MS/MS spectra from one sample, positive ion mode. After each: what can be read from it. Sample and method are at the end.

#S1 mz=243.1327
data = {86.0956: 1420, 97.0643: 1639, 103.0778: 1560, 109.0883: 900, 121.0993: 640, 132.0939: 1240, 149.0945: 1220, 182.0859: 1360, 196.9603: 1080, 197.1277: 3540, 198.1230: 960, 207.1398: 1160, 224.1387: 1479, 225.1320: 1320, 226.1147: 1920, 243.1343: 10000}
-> Composition C11H19N2O4+; not identified further. A better scan would help confirm this. Eluted at 2.1 min.

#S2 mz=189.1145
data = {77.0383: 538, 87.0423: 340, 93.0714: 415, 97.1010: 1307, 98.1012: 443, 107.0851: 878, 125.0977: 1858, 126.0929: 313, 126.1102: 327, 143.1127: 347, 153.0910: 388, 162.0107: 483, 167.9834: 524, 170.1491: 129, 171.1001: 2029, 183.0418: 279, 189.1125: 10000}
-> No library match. No confident formula. Neutral losses: CH2O2 + H2O to 125.0977. Fragments with one fitting formula: 97.1010 C7H13+. Eluted at 2.9 min.

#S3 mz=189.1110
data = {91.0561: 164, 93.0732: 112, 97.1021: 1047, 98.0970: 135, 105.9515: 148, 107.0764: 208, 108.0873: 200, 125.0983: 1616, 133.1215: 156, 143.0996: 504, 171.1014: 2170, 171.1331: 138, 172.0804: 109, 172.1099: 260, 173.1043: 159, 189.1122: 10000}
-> Ion C9H17O4+, likely [M+H]+ of C9H16O4; structure open. A better scan would help confirm this. Estimated probability 0.83. Eluted at 2.9 min.
Chance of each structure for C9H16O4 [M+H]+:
0.19 Azelaic acid, O=C(O)CCCCCCCC(=O)O
0.81 something else

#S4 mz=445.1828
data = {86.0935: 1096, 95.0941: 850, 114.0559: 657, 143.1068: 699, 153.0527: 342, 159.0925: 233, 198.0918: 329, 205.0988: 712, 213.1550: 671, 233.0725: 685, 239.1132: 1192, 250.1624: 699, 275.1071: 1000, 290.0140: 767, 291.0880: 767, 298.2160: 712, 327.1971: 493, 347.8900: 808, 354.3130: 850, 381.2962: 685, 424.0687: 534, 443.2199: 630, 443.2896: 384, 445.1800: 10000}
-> Best ion formula, uncertain: C22H30NaO8+. A better scan would help confirm this. Eluted at 2.9 min.

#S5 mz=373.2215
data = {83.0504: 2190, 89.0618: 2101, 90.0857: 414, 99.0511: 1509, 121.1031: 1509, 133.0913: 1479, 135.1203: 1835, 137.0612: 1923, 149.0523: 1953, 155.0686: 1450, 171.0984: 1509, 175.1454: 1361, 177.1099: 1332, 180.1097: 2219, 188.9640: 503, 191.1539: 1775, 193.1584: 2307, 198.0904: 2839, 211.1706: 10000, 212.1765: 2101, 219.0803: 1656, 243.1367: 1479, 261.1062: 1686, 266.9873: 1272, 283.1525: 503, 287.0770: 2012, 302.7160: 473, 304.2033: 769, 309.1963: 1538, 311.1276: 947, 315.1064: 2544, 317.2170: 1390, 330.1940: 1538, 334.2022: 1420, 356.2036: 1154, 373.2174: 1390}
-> Ion C19H33O7+, likely [M+H]+ of C19H32O7; structure open. Some main peaks are unassigned, so the spectrum may be mixed. Eluted at 2.9 min.

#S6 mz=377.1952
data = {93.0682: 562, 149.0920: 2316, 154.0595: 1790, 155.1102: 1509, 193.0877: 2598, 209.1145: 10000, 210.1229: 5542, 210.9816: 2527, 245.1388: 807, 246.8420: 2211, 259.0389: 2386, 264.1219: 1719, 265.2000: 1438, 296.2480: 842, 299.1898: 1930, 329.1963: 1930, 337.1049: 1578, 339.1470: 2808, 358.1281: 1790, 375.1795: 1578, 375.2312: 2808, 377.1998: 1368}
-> Best ion formula, uncertain: C21H29O6+. Some main peaks are unassigned, so the spectrum may be mixed. Eluted at 3.6 min.

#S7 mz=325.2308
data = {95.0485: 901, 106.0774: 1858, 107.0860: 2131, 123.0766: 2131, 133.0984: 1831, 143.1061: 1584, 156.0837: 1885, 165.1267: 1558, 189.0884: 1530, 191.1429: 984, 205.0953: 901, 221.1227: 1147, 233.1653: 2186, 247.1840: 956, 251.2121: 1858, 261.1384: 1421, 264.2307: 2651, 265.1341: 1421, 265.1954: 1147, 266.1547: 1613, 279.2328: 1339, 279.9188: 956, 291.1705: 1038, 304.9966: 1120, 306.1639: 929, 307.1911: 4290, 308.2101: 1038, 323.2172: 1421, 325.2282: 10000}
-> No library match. No confident formula. Neutral losses: C6H6 to 247.1840. Fragments with one fitting formula: 107.0860 C8H11+. Eluted at 3.6 min.

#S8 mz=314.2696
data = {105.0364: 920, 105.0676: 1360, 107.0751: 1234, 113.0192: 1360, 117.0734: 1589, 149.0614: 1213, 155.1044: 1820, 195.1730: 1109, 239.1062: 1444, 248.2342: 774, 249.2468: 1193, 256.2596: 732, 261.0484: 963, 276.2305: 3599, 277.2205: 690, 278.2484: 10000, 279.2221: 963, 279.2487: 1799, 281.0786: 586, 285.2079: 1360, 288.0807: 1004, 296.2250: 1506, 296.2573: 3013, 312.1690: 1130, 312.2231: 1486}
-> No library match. Tentative formulas, best first: C18H36NO3+ 0.88. Top candidate: [M+H]+ of C18H35NO3. Neutral losses: H2O to 296.2573, 2 H2O to 278.2484. Eluted at 4.3 min.

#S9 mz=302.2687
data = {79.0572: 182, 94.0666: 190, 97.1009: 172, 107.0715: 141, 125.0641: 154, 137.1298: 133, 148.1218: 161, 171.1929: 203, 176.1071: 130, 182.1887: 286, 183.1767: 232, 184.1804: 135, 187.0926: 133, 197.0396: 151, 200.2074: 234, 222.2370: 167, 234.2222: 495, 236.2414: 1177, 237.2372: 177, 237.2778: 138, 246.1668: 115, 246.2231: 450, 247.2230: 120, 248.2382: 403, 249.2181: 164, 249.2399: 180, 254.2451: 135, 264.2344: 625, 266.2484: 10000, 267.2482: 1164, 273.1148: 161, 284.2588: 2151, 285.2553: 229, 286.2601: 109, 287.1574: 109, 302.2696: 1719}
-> Assigned ions: 284.2588 C17H34NO2+, 266.2484 C17H32NO+. Tentatively the lipid SPB 17:1;O3 (C17H35NO3, [M+H]+). Estimated probability 0.66. Eluted at 4.4 min.

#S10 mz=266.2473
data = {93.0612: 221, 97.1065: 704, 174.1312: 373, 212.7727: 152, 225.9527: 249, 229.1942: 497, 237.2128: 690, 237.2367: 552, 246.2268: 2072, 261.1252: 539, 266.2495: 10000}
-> Best ion formula, uncertain: C17H32NO+. Eluted at 4.4 min.

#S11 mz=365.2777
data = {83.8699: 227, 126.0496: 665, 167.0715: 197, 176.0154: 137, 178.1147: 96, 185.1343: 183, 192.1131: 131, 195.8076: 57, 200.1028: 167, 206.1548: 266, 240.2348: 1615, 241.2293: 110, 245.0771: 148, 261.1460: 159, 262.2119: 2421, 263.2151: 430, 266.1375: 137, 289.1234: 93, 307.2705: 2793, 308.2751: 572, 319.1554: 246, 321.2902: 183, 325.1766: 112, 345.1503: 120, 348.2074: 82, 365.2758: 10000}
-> Tentatively Lauramidopropyl betaine, CCCCCCCCCCCC(=O)NCCC[N+](C)(C)CC(=O)[O-] or a related isomer (C19H38N2O3, [M+Na]+). A better scan would help confirm this. Estimated probability 0.54. Eluted at 4.4 min.
Chance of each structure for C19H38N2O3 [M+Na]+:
0.54 Lauramidopropyl betaine, CCCCCCCCCCCC(=O)NCCC[N+](C)(C)CC(=O)[O-]
0.46 something else

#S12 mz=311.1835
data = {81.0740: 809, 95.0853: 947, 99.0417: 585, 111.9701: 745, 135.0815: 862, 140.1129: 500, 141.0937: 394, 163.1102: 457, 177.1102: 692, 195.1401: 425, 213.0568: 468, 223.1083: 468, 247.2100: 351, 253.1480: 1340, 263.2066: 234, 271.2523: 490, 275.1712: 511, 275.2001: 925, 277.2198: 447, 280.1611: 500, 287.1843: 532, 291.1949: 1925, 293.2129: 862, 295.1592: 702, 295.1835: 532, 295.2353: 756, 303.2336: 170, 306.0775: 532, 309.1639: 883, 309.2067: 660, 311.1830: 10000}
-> Best ion formula, uncertain: C17H27O5+. Another ion of the same compound would help confirm this. Eluted at 4.5 min.

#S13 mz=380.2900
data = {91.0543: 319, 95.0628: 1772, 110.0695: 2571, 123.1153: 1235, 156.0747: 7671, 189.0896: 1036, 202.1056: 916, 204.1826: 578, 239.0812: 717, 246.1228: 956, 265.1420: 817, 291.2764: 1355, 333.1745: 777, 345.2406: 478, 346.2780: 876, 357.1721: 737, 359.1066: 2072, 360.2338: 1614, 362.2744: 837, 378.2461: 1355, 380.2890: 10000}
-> Ion C21H38N3O3+, likely [M+H]+ of C21H37N3O3; structure open. Eluted at 5.1 min.

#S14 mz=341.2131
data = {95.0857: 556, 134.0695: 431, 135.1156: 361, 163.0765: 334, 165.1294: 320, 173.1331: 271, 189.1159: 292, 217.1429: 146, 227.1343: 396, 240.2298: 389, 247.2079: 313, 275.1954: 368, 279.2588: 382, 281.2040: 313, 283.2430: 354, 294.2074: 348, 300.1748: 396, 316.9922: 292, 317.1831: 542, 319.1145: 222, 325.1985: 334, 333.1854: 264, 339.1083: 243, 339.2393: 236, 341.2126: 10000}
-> Best ion formula, uncertain: C17H34NaO3S+. Another ion of the same compound would help confirm this. Eluted at 5.1 min.

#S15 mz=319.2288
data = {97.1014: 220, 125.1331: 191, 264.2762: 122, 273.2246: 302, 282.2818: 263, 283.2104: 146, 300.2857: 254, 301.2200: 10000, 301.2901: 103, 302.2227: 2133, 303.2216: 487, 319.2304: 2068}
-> Ion C17H35O3S+, likely [M+H]+ of C17H34O3S; structure open. Class: Fatty Acyls. Estimated probability 0.84. Eluted at 5.2 min.

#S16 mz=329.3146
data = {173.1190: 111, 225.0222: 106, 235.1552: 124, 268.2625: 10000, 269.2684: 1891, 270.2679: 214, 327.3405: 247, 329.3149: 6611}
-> Likely N,N-dimethyl-3-(tetradecanoylamino)propan-1-amine oxide, CCCCCCCCCCCCCC(=O)NCCC[N+](C)(C)[O-] or a close isomer (C19H40N2O2, [M+H]+). Class: Fatty Acyls. Estimated probability 0.80. Eluted at 5.2 min.
Chance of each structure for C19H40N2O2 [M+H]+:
0.80 N,N-dimethyl-3-(tetradecanoylamino)propan-1-amine oxide, CCCCCCCCCCCCCC(=O)NCCC[N+](C)(C)[O-]
0.20 something else

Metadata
Organism: Homo sapiens
Acquired on: maXis
Preparation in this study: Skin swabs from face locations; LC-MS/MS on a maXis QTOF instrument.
This injection: treatment: Colgate facial cleanser; time: day 14, 84 hours after use; material: facial skin swab
Project: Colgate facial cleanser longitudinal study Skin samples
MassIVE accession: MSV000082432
